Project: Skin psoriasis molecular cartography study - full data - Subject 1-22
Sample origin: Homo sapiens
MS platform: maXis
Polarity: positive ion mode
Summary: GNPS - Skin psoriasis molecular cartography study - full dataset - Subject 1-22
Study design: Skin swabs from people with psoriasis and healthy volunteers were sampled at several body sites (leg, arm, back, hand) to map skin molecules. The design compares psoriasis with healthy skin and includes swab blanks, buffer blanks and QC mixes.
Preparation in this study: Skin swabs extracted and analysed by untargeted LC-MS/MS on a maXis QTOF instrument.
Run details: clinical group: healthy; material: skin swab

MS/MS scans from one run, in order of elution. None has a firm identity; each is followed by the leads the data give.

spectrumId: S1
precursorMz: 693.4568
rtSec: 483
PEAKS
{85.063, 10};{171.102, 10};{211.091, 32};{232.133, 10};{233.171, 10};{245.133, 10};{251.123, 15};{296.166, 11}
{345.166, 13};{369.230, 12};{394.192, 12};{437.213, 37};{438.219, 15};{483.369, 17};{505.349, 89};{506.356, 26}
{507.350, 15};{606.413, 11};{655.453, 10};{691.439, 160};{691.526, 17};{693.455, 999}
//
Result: The ion is C37H66NaO10+.

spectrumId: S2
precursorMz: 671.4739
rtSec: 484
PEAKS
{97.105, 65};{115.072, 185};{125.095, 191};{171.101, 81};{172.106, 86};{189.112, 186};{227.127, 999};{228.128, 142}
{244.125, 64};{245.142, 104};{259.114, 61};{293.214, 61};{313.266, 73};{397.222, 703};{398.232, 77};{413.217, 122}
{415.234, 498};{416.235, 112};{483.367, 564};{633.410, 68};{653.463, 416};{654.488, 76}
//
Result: Tentative composition C37H67O10+.
Assigned peaks: 125.095 = C8H13O+ | 171.101 = C9H15O3+ | 189.112 = C9H17O4+ | 227.127 = C12H19O4+ | 397.222 = C21H33O7+ | 413.217 = C21H33O8+ | 415.234 = C21H35O8+ | 483.367 = C28H51O6+ | 653.463 = C37H65O9+ (loss of H2O)

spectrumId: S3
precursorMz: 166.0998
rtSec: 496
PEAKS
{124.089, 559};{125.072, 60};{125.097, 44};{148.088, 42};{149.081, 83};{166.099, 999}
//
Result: Tentative composition C6H17NO2P+. This scan alone may not settle the call.
Assigned peaks: 125.072 = C4H14O2P+ (loss of C2H3N) | 166.099 = C6H17NO2P+ precursor

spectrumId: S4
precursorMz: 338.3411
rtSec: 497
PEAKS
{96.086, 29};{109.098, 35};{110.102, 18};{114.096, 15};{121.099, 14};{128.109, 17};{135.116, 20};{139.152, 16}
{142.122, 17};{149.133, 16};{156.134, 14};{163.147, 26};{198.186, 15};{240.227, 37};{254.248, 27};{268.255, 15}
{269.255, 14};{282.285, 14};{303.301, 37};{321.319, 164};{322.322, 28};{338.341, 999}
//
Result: The ion is C22H44NO+.

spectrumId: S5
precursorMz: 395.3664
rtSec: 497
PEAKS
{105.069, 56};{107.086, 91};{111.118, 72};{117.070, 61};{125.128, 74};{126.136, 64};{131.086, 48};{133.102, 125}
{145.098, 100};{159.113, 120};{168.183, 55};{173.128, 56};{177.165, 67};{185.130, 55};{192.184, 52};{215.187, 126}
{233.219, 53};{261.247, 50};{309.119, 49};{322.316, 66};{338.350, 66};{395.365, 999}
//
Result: Tentative composition C29H47+. This scan alone may not settle the call.

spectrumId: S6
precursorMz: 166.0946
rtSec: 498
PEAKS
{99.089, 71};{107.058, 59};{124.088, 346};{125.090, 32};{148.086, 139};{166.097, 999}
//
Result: Formula candidates: C6H13N3NaO+ (73% of fragment height).

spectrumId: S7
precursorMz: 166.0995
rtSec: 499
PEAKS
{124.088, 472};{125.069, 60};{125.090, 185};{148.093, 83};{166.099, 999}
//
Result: Tentative composition C6H17NO2P+. This scan alone may not settle the call.

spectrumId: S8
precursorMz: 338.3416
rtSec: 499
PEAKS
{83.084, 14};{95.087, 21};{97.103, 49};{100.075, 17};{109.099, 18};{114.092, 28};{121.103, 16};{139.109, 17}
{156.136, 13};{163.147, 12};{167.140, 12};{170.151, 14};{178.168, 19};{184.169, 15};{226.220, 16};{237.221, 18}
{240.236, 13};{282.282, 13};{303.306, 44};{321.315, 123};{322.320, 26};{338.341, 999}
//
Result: The ion is C22H44NO+. This scan alone may not settle the call.

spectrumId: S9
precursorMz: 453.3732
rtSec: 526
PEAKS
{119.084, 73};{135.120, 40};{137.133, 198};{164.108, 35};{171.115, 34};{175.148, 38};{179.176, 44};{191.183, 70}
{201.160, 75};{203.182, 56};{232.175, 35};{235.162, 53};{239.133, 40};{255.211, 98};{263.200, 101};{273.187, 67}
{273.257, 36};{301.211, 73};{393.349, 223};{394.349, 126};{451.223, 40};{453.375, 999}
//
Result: Tentative composition C31H49O2+.

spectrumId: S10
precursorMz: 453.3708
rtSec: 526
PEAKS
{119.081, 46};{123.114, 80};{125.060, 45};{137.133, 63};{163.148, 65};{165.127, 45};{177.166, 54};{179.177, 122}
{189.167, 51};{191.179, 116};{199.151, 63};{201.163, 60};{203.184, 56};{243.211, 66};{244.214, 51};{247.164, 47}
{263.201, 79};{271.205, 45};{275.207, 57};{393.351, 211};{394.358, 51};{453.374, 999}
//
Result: Tentative composition C31H49O2+.

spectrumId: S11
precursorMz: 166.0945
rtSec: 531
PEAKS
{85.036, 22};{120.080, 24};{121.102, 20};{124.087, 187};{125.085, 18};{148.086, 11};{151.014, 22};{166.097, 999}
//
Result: Ion C8H12N3O+, likely [M+H]+ of C8H11N3O; structure open.
Assigned peaks: 124.087 = C6H10N3+ (loss of C2H2O) | 148.086 = C8H10N3+ (loss of H2O) | 166.097 = C8H12N3O+ precursor

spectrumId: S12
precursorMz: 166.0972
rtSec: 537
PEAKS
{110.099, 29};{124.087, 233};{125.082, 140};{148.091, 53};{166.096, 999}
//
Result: Ion C8H12N3O+, likely [M+H]+ of C8H11N3O; structure open. This scan alone may not settle the call.
Assigned peaks: 124.087 = C6H10N3+ (loss of C2H2O) | 166.096 = C8H12N3O+ precursor

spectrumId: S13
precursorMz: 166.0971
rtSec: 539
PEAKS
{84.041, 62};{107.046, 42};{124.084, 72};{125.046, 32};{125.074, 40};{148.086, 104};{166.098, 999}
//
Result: Tentative composition C8H12N3O+. This scan alone may not settle the call.

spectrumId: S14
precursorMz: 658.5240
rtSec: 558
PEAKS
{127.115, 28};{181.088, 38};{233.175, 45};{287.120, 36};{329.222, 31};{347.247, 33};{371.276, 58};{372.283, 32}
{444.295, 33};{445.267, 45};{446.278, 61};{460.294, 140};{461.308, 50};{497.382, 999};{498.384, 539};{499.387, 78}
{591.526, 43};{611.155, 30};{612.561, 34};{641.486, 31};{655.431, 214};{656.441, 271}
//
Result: Tentative composition C37H72NO8+.

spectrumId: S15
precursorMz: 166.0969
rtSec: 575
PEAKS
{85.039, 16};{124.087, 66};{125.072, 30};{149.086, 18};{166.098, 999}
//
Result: Tentative composition C8H12N3O+.
Assigned peaks: 85.039 = C3H5N2O+ (loss of C5H7N) | 124.087 = C6H10N3+ (loss of C2H2O) | 125.072 = C6H9N2O+ (loss of C2H3N) | 166.098 = C8H12N3O+ precursor

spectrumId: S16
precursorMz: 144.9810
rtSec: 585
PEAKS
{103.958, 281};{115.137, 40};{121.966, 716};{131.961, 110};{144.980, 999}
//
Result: Likely iron adduct ion: FeC3H7NO2+.
